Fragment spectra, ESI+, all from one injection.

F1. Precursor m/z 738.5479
184.0734	100 C5H15NO4P+
ID: Tentative composition C42H77NO7P+. Another ion of the same compound would help confirm this.

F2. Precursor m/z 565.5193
565.5184	100 C36H69O4+ precursor
551.6674	8
541.8402	8
489.5597	7
444.2624	7
157.9420	7
114.9079	8
109.1014	13 C8H13+
97.1013	10 C7H13+
95.0853	10 C7H11+
85.1011	8 C6H13+
83.0852	9 C6H11+
81.0698	9 C6H9+
71.0858	10 C5H11+
57.0702	12 C4H9+
ID: Tentative composition C36H69O4+.

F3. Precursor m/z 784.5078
577.5173	5
207.9985	41 C3H8NNaO6P+
185.0769	10
184.0736	100
120.9663	5
ID: Tentative composition C40H76NNaO10P+. Class: Glycerophospholipids.

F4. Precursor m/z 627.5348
627.5356	68 C41H71O4+ precursor
395.3167	8 C24H43O4+
341.3052	100 C21H41O3+
269.2253	6
267.2686	6 C18H35O+
203.1797	16 C15H23+
133.1013	16 C10H13+
131.0858	6 C10H11+
123.1168	9 C9H15+
121.1014	6 C9H13+
119.0857	15 C9H11+
117.0702	6 C9H9+
111.1171	6 C8H15+
109.1013	15 C8H13+
107.0857	7 C8H11+
105.0700	10 C8H9+
97.1014	14 C7H13+
95.0857	29 C7H11+
93.0700	9 C7H9+
91.0545	16 C7H7+
85.1012	16 C6H13+
83.0857	11 C6H11+
81.0700	21 C6H9+
79.0542	7 C6H7+
71.0857	21 C5H11+
69.0701	8 C5H9+
67.0545	17 C5H7+
57.0703	19 C4H9+
ID: Tentative composition C41H71O4+.

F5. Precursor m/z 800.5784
397.5712	4
355.8803	5
273.5895	4
246.2401	4
220.3717	4
199.3888	4
184.0734	100 C5H15NO4P+
163.6136	4
116.6438	4
112.2969	4
104.8158	4
91.3668	14
77.8443	4
67.5867	3
63.2374	3
59.3856	4
ID: Probably PC 36:3;O, C44H82NO9P, as [M+H]+.

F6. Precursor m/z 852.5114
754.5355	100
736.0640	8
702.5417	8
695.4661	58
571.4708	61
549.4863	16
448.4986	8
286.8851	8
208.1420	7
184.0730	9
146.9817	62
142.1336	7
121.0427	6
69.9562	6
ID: Losses from the precursor: H3PO4 to 754.5355. Low-mass fragments fit 142.1336 C7H16N3+. No confident formula. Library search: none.

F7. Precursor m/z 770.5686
184.0735	100 C5H15NO4P+
ID: Tentative composition C43H81NO8P+.

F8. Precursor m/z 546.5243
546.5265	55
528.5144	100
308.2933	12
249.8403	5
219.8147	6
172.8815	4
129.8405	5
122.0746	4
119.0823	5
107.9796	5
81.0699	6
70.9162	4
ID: Losses from the precursor: H2O to 528.5144. Candidate ion formulas, none certain: C36H68NO2+ (37% of fragment height). Under C36H68NO2+: peaks explained: 528.5144 C36H66NO+, 81.0699 C6H9+. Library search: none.

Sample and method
Source: Homo sapiens
Mass spectrometer: Thermo Q Exactive Orbitrap
Sample metadata: material: prostate cancer cells; genotype: wild type control; extract: butanol-methanol 1:1; strain: 22Rv1; chromatography: Reversed phase; Acquity CSH C18 (100 x 2.1mm, 1.7um); condition: 22rv1_CTL
Project: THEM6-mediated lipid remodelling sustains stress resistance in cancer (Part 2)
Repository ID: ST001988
